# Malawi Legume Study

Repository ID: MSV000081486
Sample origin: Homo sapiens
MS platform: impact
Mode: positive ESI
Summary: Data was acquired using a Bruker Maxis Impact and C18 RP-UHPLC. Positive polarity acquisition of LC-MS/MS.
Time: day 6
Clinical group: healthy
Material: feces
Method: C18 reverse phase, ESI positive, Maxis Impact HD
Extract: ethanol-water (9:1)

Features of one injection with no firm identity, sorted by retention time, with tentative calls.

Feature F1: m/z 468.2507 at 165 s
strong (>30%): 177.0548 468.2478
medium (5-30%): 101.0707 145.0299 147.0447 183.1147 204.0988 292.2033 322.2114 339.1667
Ion formula probably C26H34N3O5+. (p = 0.63).
Candidates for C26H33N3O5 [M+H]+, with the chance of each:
- COc1cc(C=CC(=O)NCCCCNCCCNC(=O)C=Cc2ccc(O)cc2)ccc1O 10%
- COc1cc(C=CC(=O)NCCCCNCCCNC(=O)C=Cc2cccc(O)c2)ccc1O (in silico) 3%
- COc1cc(C=CC(=O)NCCCNCCCCNC(=O)C=Cc2ccc(O)cc2)ccc1O 3%
- COc1cc(C=CC(=O)N(CCCCN)CCCNC(=O)C=Cc2ccc(O)cc2)ccc1O 3%
- none of these 81%

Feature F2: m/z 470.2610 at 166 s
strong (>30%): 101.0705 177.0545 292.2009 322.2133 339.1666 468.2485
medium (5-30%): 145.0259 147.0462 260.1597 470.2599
Ion formula probably C21H36N5O7+. A better scan would help confirm this. (p = 0.78)

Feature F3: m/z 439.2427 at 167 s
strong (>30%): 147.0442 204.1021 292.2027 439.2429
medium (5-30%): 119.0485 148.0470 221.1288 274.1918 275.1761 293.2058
[M+H]+ of C25H31N3O4; best candidate, uncertain: Dicoumaroyl Spermidine, O=C(C=Cc1ccc(O)cc1)NCCCCNCCCNC(=O)C=Cc1ccc(O)cc1. What was isolated is the M+1 isotope of that ion. (p = 0.50)
